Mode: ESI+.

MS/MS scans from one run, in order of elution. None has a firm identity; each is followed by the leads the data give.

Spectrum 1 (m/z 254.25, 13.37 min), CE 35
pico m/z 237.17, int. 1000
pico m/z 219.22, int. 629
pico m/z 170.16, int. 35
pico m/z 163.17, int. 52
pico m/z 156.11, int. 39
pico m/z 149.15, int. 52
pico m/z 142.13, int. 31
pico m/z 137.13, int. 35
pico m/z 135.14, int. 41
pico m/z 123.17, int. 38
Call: Best ion formula, uncertain: C16H32NO+. The call may need more than this one scan.

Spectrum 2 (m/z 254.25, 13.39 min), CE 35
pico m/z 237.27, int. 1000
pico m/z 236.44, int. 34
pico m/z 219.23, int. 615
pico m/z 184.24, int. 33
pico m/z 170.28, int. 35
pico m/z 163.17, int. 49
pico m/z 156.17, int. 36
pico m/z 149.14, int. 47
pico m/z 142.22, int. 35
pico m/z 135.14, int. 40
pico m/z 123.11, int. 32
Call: Best ion formula, uncertain: C16H32NO+. The call may need more than this one scan.

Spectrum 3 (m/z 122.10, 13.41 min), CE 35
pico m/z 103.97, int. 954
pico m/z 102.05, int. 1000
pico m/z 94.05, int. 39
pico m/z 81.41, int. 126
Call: Best ion formula, uncertain: C8H12N+. The call may need more than this one scan.

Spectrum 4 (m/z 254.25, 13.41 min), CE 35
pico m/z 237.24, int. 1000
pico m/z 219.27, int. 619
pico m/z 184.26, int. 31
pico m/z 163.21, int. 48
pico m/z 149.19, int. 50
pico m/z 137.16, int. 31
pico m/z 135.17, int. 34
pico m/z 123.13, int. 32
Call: Best ion formula, uncertain: C16H32NO+. The call may need more than this one scan.

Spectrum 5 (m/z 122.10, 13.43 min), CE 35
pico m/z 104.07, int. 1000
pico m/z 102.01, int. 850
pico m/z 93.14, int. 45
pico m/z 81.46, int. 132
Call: Best ion formula, uncertain: C8H12N+. The call may need more than this one scan.

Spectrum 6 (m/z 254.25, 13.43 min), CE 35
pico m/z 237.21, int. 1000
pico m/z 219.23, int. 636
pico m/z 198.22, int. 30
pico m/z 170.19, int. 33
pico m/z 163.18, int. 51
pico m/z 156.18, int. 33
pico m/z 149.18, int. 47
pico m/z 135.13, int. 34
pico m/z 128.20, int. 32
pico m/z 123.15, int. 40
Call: Best ion formula, uncertain: C16H32NO+. The call may need more than this one scan.

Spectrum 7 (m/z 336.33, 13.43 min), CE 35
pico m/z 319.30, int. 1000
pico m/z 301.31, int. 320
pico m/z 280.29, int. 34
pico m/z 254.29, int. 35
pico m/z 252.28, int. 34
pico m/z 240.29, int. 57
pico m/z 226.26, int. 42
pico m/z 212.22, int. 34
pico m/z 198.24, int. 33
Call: Best ion formula, uncertain: C22H42NO+. The call may need more than this one scan.

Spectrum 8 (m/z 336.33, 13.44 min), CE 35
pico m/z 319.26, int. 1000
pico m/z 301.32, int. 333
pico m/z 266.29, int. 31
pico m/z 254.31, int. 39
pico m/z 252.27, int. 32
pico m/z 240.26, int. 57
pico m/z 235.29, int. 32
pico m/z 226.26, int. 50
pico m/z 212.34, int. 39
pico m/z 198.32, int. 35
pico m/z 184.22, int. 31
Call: Best ion formula, uncertain: C22H42NO+. The call may need more than this one scan.

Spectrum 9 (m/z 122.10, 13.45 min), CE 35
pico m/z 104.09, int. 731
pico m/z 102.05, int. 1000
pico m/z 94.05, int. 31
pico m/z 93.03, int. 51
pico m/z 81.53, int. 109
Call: Best ion formula, uncertain: C8H12N+. The call may need more than this one scan.

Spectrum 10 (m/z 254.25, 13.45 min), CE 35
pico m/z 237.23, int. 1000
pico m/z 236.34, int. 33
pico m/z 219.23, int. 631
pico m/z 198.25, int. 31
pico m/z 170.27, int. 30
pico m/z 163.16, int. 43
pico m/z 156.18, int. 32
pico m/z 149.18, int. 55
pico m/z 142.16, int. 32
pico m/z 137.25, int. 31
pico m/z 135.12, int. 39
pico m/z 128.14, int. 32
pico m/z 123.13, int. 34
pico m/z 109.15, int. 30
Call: Best ion formula, uncertain: C16H32NO+. The call may need more than this one scan.

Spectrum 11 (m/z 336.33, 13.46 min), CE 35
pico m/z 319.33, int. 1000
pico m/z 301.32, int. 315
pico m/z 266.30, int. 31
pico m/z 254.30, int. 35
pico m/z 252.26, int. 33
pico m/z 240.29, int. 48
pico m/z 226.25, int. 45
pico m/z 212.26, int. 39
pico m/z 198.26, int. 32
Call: Best ion formula, uncertain: C22H42NO+. The call may need more than this one scan.

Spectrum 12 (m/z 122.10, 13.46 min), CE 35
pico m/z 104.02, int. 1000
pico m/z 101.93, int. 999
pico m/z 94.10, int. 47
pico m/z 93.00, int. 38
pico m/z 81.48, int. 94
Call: Best ion formula, uncertain: C8H12N+. The call may need more than this one scan.

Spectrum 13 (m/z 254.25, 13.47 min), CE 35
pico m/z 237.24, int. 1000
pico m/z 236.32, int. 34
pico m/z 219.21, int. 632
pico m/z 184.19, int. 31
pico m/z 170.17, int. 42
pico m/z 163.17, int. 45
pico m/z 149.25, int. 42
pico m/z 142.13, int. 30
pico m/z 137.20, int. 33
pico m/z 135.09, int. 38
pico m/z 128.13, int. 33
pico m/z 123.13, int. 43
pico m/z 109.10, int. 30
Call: Best ion formula, uncertain: C16H32NO+. The call may need more than this one scan.

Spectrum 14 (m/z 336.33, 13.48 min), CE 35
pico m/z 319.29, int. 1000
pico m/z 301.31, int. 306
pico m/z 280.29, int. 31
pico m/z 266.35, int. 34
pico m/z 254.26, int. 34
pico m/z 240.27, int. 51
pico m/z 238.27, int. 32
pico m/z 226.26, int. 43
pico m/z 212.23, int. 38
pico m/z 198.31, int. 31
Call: Best ion formula, uncertain: C22H42NO+. The call may need more than this one scan.

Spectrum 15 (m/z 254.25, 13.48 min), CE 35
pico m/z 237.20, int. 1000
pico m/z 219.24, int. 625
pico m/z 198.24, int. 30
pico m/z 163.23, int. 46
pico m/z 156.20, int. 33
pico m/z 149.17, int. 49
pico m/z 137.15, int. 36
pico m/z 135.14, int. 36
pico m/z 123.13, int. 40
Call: Best ion formula, uncertain: C16H32NO+. The call may need more than this one scan.

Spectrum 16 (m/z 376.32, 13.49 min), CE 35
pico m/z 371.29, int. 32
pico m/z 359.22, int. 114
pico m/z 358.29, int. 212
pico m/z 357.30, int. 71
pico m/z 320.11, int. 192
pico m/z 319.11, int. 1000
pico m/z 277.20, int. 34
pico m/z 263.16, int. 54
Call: Best ion formula, uncertain: C24H42NO2+. The call may need more than this one scan.

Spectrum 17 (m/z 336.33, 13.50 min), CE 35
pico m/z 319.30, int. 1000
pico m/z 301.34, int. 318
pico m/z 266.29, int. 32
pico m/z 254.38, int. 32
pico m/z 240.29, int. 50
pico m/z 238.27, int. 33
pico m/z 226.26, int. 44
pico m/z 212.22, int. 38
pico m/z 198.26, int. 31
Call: Best ion formula, uncertain: C22H42NO+. The call may need more than this one scan.

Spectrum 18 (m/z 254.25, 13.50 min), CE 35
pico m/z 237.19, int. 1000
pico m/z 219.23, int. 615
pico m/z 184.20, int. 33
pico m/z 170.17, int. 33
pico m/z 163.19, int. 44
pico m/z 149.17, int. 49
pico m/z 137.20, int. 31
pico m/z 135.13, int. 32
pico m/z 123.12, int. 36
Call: Best ion formula, uncertain: C16H32NO+. The call may need more than this one scan.

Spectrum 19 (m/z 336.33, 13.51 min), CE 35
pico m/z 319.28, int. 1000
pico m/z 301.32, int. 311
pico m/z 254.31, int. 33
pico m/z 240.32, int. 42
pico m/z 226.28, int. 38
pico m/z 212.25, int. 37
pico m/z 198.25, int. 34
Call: Best ion formula, uncertain: C22H42NO+. The call may need more than this one scan.
